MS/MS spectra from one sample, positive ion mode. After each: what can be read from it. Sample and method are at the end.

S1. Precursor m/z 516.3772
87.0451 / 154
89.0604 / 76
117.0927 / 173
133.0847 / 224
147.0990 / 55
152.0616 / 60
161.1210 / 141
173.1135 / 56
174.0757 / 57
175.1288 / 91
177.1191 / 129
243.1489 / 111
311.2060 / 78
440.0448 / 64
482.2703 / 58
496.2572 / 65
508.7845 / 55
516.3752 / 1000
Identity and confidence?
Small ions: 89.0604 C4H9O2+, 87.0451 C4H7O2+. Often a marker: 89.0604 (polyethylene glycol unit); isomers are possible. RT 255 s.

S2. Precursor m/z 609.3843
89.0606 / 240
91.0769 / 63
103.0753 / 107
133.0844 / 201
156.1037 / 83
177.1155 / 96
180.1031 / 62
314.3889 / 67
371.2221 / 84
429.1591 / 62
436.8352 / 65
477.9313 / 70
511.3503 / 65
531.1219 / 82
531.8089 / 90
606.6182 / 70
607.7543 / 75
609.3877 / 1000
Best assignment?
Small ions: 156.1037 C8H14NO2+, 91.0769 C4H11O2+, 89.0606 C4H9O2+. Often a marker: 89.0606 (polyethylene glycol unit); isomers are possible. RT 261 s.

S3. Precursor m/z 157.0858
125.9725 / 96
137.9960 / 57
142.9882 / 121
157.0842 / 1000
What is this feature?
Likely inorganic or metal-containing ion. A better scan would help confirm this. Confidence 0.74. RT 288 s.

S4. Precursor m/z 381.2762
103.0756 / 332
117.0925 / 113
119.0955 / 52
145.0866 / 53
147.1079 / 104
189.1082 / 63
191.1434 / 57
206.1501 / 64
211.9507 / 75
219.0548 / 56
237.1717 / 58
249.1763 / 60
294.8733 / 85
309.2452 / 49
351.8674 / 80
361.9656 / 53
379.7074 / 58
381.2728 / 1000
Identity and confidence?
Best ion formula, uncertain: C19H38N2NaO4+. Another ion of the same compound would help confirm this. Confidence 0.80. RT 289 s.
Peak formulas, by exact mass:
m/z 103.0756 C5H11O2+
m/z 117.0925 C6H13O2+
m/z 145.0866 C7H13O3+
m/z 191.1434 C13H19O+
m/z 206.1501 C11H21NNaO+
m/z 309.2452 C19H33O3+ (H5N2NaO lost)
m/z 381.2728 C19H38N2NaO4+ precursor

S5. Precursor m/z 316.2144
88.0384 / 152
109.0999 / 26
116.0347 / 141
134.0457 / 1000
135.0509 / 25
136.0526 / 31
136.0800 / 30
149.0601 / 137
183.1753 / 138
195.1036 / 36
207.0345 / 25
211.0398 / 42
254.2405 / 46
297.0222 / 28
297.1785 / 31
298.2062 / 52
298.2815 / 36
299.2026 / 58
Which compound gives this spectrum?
Best ion formula, uncertain: C16H30NO5+. Confidence 0.80. RT 313 s.
Peak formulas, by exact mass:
m/z 88.0384 C3H6NO2+
m/z 116.0347 C4H6NO3+
m/z 134.0457 C4H8NO4+
m/z 149.0601 C9H9O2+
m/z 183.1753 C12H23O+

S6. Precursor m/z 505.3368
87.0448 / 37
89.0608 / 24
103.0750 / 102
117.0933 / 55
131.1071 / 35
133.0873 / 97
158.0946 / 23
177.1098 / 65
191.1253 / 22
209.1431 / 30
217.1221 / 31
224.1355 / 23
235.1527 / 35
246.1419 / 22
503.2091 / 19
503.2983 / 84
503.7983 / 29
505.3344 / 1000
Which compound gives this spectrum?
Small ions: 89.0608 C4H9O2+, 87.0448 C4H7O2+. Often a marker: 89.0608 (polyethylene glycol unit); isomers are possible. RT 296 s.

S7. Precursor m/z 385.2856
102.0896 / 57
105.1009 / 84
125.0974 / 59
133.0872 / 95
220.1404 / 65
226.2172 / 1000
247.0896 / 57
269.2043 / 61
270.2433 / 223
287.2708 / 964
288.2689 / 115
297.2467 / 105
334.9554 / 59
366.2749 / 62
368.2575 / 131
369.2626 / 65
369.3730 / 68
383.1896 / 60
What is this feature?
Mass differences fit NH3 to 368.2575. Candidate ion formulas, none certain: C24H37N2O2+ (72% of fragment height). Top candidate: [M+H]+ of C24H36N2O2. If C24H37N2O2+: fragments: 368.2575 C24H34NO2+, 288.2689 C20H34N+, 270.2433 C16H32NO2+, 269.2043 C18H25N2+, 226.2172 C14H28NO+, 125.0974 C8H13O+, 105.1009 C4H13N2O+, 102.0896 C5H12NO+. RT 299 s.

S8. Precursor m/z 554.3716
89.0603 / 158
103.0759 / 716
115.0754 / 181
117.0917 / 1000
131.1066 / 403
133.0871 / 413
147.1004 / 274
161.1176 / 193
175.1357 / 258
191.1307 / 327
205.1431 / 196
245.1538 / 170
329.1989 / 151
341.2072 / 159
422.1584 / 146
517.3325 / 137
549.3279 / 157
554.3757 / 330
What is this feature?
Small ions: 89.0603 C4H9O2+. Often a marker: 89.0603 (polyethylene glycol unit); isomers are possible. Candidate ion formulas, none certain: C30H52NO8+ (85% of fragment height). RT 350 s.

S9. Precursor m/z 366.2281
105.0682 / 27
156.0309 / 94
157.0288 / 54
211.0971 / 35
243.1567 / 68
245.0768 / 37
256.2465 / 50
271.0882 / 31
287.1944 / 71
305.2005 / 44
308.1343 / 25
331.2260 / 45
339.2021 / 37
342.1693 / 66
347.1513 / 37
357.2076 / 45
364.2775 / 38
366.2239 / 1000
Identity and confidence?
Best ion formula, uncertain: C18H33NNaO5+. Another ion of the same compound would help confirm this. RT 351 s.

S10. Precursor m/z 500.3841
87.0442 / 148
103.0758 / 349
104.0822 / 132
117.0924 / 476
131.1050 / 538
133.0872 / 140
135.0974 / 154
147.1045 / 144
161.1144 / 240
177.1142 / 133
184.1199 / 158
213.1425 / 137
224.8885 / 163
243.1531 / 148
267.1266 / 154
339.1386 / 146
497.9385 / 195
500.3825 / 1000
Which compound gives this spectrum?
Best ion formula, uncertain: C24H54NO9+. The call may need more than this one scan. RT 298 s.

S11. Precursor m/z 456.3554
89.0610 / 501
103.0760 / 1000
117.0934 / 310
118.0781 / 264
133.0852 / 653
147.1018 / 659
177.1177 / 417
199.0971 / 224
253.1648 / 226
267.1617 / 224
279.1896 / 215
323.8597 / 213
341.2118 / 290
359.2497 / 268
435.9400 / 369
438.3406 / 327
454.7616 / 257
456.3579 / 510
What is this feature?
Small ions: 89.0610 C4H9O2+. Often a marker: 89.0610 (polyethylene glycol unit); isomers are possible. RT 301 s.

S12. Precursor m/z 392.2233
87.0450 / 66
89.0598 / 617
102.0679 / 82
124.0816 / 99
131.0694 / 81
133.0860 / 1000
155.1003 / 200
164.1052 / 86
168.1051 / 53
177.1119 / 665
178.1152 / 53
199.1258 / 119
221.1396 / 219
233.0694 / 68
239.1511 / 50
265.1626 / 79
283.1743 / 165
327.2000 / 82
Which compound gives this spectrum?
Small ions: 89.0598 C4H9O2+, 87.0450 C4H7O2+. Often a marker: 89.0598 (polyethylene glycol unit); isomers are possible. RT 214 s.

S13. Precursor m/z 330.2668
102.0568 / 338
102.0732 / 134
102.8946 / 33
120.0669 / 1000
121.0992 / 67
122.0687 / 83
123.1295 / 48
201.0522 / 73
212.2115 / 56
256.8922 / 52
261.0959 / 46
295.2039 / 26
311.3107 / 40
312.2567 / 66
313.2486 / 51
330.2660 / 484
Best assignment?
Candidate ion formulas, none certain: C18H36NO4+ (44% of fragment height). Top candidate: [M+H]+ of C18H35NO4. If C18H36NO4+: fragments: 312.2567 C18H34NO3+, 120.0669 C4H10NO3+, 102.0568 C4H8NO2+. RT 361 s.

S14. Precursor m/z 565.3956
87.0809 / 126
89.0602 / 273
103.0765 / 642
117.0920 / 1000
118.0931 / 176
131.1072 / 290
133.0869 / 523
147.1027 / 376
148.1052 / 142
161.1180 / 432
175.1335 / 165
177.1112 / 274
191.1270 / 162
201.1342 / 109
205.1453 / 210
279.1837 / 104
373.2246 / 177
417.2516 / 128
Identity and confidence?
Small ions: 89.0602 C4H9O2+. Often a marker: 89.0602 (polyethylene glycol unit); isomers are possible. RT 346 s.

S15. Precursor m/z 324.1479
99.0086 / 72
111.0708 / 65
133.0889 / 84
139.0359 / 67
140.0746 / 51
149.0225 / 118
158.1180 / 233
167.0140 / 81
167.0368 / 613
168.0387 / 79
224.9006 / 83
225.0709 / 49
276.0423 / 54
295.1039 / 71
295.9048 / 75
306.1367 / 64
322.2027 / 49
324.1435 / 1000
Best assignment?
Mass differences fit H2O to 306.1367. Small ions: 99.0086 C4H3O3+. RT 135 s.

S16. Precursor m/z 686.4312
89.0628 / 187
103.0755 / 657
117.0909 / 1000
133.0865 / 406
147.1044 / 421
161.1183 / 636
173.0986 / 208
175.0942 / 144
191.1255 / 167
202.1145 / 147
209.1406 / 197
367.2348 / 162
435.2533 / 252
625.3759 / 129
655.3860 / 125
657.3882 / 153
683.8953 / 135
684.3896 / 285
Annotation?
Mass differences fit CH5N to 655.3860. RT 285 s.

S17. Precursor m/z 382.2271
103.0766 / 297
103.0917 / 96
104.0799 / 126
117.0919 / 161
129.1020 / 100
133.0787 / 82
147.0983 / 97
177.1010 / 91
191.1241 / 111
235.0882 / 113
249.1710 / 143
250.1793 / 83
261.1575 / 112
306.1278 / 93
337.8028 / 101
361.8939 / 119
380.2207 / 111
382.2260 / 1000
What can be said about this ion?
Unassigned. RT 262 s.

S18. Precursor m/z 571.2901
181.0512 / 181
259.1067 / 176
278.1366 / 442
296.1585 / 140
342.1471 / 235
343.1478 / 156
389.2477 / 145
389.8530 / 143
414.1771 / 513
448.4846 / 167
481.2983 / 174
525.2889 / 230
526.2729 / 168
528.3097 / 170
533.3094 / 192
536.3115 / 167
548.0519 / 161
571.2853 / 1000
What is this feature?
Mass differences fit CH3NO to 526.2729, CH2O2 to 525.2889. RT 163 s.

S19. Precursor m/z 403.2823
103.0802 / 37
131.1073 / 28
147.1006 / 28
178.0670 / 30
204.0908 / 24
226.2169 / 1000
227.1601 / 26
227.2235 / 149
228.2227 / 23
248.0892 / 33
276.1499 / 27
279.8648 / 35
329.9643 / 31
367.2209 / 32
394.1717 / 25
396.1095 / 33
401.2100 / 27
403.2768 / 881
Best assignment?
[M+H]+ of C20H38N2O6; a weak lead is CCCCCCCCCCCC(=O)NCCN(CCOCC(=O)O)CC(=O)O or something close to it. Confidence 0.70. RT 275 s.
Peak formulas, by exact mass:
m/z 226.2169 C14H28NO+
m/z 403.2768 C20H39N2O6+ precursor
Structure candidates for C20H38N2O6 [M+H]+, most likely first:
CCCCCCCCCCCC(=O)NCCN(CCOCC(=O)O)CC(=O)O, p=0.70
not listed, p=0.30

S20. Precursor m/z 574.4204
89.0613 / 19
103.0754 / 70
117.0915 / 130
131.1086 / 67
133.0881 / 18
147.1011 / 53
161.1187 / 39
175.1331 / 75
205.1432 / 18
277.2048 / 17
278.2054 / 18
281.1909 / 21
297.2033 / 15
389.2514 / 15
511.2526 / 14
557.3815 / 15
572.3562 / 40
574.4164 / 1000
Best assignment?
Small ions: 131.1086 C7H15O2+, 89.0613 C4H9O2+. RT 274 s.

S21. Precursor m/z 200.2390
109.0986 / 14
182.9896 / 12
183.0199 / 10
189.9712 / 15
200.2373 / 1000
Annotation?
Best ion formula, uncertain: C13H30N+. A better scan would help confirm this. RT 288 s.

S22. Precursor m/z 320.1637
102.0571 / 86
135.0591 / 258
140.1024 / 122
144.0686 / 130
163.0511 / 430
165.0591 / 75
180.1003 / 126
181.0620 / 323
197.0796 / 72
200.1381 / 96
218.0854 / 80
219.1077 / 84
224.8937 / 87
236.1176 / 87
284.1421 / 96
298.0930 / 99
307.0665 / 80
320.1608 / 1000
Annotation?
Mass differences fit 2 H2O to 284.1421, C6H12O6 to 140.1024. Candidate ion formulas, none certain: C13H26N3O4S+ (61% of fragment height). RT 151 s.

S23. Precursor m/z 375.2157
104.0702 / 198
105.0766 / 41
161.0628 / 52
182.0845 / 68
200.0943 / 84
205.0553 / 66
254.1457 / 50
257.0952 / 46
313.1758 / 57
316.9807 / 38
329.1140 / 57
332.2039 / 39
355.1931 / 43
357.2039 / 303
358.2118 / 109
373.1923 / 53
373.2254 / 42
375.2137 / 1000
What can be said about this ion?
Mass differences fit H2O to 357.2039. Small ions: 104.0702 C4H10NO2+. RT 124 s.

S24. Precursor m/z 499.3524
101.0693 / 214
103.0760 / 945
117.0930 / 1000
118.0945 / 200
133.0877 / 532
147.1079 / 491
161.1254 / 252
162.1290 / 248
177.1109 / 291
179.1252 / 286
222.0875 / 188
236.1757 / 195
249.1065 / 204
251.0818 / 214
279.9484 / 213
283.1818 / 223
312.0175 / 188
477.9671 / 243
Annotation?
Small ions: 117.0930 C6H13O2+, 101.0693 C4H9N2O+. RT 254 s.

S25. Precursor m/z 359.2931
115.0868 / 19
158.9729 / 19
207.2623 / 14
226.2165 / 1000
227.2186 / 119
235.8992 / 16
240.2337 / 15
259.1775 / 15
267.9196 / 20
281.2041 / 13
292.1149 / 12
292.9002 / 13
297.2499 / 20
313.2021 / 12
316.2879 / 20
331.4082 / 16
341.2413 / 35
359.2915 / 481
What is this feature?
Composition C19H39N2O4+; not identified further. A better scan would help confirm this. Confidence 0.92. RT 289 s.
Peak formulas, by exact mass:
m/z 226.2165 C14H28NO+
m/z 359.2915 C19H39N2O4+ precursor
Structure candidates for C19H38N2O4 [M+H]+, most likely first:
CCCCCCCCCCCC(=O)NCCN(CCO)CCC(=O)O, p=0.07
CCCCCCCCCCCC(=O)NCCN(CCO)C(C)C(=O)O, p=0.03
not listed, p=0.90

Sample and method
Organism or sample type: Homo sapiens
Instrument: maXis
Sample metadata: material: facial skin swab; clinical group: healthy; extract: ethanol-water 1:1; method: C18 reverse phase, ESI positive, maXis
Dataset: Shiseido skin samples
